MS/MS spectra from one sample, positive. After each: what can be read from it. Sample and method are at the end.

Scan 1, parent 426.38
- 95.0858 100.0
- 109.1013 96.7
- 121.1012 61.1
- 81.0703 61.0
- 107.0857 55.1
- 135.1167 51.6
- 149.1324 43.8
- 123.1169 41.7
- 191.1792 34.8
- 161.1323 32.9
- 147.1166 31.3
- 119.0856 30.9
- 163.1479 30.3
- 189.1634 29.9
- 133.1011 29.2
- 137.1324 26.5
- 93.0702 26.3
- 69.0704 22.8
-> Ion formula probably C30H49O+. The selected precursor is its M+1 isotope peak. Retention 6.3 min.

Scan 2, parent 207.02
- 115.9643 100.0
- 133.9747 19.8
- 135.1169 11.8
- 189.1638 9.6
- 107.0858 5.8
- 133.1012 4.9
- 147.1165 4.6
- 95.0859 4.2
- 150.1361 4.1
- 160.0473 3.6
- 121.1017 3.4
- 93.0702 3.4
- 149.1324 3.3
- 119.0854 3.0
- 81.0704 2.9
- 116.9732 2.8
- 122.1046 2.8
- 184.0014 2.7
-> No confident formula. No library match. Retention 6.3 min.

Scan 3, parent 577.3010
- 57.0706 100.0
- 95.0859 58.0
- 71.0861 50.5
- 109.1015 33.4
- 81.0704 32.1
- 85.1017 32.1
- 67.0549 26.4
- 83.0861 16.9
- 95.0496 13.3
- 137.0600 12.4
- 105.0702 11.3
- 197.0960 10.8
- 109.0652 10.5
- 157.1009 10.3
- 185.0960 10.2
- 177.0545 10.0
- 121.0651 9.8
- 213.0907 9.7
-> By mass alone: 157.1009 C12H13+, 121.0651 C8H9O+, 109.1015 C8H13+, 109.0652 C7H9O+, 105.0702 C8H9+, 95.0859 C7H11+, 95.0496 C6H7O+, 85.1017 C6H13+, 83.0861 C6H11+, 81.0704 C6H9+, 71.0861 C5H11+, 67.0549 C5H7+. No confident formula. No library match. Retention 6.3 min.

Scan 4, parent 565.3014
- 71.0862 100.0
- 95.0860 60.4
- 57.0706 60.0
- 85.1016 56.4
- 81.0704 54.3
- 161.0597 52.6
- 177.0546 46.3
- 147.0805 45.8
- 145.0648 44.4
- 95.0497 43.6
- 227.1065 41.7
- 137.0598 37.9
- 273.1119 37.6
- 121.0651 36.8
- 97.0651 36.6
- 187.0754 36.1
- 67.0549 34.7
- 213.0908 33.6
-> By mass alone: 121.0651 C8H9O+, 97.0651 C6H9O+, 95.0860 C7H11+, 95.0497 C6H7O+, 85.1016 C6H13+, 81.0704 C6H9+, 71.0862 C5H11+, 67.0549 C5H7+. No confident formula. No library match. Retention 6.3 min.

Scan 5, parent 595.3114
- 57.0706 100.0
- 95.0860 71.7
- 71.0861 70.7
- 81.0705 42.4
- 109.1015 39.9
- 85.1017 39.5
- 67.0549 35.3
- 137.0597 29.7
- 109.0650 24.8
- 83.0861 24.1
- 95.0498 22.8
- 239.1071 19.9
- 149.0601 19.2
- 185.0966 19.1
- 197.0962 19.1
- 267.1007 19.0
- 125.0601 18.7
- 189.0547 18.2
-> By mass alone: 125.0601 C7H9O2+, 109.1015 C8H13+, 109.0650 C7H9O+, 95.0860 C7H11+, 95.0498 C6H7O+, 85.1017 C6H13+, 83.0861 C6H11+, 81.0705 C6H9+, 71.0861 C5H11+, 67.0549 C5H7+. No confident formula. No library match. Retention 6.3 min.

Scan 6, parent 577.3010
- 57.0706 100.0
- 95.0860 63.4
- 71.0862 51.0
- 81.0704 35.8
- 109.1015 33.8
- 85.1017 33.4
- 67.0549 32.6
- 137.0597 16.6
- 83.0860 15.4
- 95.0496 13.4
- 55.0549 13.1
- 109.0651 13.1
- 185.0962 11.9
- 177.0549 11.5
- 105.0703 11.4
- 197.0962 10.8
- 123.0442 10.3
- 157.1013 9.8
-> By mass alone: 157.1013 C12H13+, 123.0442 C7H7O2+, 109.1015 C8H13+, 109.0651 C7H9O+, 105.0703 C8H9+, 95.0860 C7H11+, 95.0496 C6H7O+, 85.1017 C6H13+, 83.0860 C6H11+, 81.0704 C6H9+, 71.0862 C5H11+, 67.0549 C5H7+. No confident formula. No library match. Retention 6.3 min.

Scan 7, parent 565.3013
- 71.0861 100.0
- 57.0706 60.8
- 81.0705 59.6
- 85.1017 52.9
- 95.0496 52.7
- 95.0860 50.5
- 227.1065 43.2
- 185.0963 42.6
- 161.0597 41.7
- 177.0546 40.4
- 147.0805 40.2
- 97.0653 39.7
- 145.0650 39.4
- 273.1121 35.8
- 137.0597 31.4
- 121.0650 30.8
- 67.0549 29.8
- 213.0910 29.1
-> By mass alone: 121.0650 C8H9O+, 97.0653 C6H9O+, 95.0860 C7H11+, 95.0496 C6H7O+, 85.1017 C6H13+, 81.0705 C6H9+, 71.0861 C5H11+, 67.0549 C5H7+. No confident formula. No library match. Retention 6.3 min.

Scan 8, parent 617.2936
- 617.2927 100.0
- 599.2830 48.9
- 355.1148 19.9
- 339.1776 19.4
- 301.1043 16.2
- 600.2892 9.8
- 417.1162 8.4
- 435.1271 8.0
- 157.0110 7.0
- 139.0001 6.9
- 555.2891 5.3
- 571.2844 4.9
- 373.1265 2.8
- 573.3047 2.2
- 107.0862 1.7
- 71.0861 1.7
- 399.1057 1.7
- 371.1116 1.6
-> No confident formula. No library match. Retention 6.3 min.

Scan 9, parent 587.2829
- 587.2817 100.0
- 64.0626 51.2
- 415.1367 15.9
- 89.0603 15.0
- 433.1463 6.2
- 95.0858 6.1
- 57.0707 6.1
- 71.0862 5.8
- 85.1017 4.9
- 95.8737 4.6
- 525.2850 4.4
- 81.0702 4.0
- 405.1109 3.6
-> By mass alone: 95.0858 C7H11+, 89.0603 C4H9O2+, 85.1017 C6H13+, 81.0702 C6H9+, 71.0862 C5H11+. No confident formula. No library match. Retention 6.3 min.

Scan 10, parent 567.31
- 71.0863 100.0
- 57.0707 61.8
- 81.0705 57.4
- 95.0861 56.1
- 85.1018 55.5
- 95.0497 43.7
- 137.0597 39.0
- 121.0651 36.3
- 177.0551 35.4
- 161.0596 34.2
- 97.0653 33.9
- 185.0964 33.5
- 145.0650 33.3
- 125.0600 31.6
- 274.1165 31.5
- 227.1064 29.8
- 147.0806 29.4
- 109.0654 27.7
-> By mass alone: 125.0600 C7H9O2+, 121.0651 C8H9O+, 109.0654 C7H9O+, 97.0653 C6H9O+, 95.0861 C7H11+, 95.0497 C6H7O+, 85.1018 C6H13+, 81.0705 C6H9+. No confident formula. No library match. Retention 6.3 min.

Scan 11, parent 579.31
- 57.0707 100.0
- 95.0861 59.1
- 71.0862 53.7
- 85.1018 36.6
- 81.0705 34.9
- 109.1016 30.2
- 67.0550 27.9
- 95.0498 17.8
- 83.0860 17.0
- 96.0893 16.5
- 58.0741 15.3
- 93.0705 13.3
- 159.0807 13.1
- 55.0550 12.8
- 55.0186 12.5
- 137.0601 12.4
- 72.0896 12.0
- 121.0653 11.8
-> By mass alone: 137.0601 C8H9O2+, 121.0653 C8H9O+, 109.1016 C8H13+, 95.0861 C7H11+, 95.0498 C6H7O+, 93.0705 C7H9+, 85.1018 C6H13+, 83.0860 C6H11+, 81.0705 C6H9+, 71.0862 C5H11+. No confident formula. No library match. Retention 6.3 min.

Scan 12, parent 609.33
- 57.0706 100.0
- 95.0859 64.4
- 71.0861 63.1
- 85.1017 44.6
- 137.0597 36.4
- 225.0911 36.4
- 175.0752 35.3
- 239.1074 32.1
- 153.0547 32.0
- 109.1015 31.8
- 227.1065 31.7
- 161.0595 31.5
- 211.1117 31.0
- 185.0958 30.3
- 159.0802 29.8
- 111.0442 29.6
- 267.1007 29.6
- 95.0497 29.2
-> By mass alone: 153.0547 C8H9O3+, 111.0442 C6H7O2+, 109.1015 C8H13+, 95.0859 C7H11+, 95.0497 C6H7O+, 85.1017 C6H13+, 71.0861 C5H11+. No confident formula. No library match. Retention 6.3 min.

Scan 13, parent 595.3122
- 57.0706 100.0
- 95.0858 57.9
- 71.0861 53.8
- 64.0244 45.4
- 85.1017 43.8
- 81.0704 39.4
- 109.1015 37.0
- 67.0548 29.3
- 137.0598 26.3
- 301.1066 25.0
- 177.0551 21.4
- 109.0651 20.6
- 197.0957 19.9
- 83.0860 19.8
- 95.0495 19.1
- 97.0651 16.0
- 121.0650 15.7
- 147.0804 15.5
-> By mass alone: 121.0650 C8H9O+, 109.1015 C8H13+, 109.0651 C7H9O+, 97.0651 C6H9O+, 95.0858 C7H11+, 95.0495 C6H7O+, 85.1017 C6H13+, 83.0860 C6H11+, 81.0704 C6H9+, 71.0861 C5H11+, 67.0548 C5H7+. No confident formula. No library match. Retention 6.3 min.

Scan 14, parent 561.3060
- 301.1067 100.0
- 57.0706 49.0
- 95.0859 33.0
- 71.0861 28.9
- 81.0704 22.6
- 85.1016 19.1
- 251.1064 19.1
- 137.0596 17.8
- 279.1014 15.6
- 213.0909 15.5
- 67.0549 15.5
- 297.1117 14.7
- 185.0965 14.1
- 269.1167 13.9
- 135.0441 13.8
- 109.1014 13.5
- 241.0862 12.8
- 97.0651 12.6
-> By mass alone: 109.1014 C8H13+, 97.0651 C6H9O+, 95.0859 C7H11+, 85.1016 C6H13+, 81.0704 C6H9+, 71.0861 C5H11+, 67.0549 C5H7+. No confident formula. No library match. Retention 6.3 min.

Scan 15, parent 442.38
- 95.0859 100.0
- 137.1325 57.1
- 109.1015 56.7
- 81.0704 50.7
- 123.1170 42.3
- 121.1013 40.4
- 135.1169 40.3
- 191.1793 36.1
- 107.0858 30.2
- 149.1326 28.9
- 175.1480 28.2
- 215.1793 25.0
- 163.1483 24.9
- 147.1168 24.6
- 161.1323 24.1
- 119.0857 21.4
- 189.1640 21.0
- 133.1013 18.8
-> By mass alone: 163.1483 C12H19+, 161.1323 C12H17+, 149.1326 C11H17+, 147.1168 C11H15+, 137.1325 C10H17+, 135.1169 C10H15+, 133.1013 C10H13+, 123.1170 C9H15+, 121.1013 C9H13+, 119.0857 C9H11+, 109.1015 C8H13+, 107.0858 C8H11+, 95.0859 C7H11+, 81.0704 C6H9+. No confident formula. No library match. Retention 6.3 min.

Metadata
Organism: Euphorbiaceae
Acquired on: Q-Exactive Plus
Preparation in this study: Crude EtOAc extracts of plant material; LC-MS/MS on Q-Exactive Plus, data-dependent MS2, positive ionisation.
Material: plant crude extract
Setting: New Caledonia
Method: Q-Exactive Plus, ddMS2, positive mode
Extract: ethyl acetate
Title: New Caledonian Euphorbiaceae part2
Accession: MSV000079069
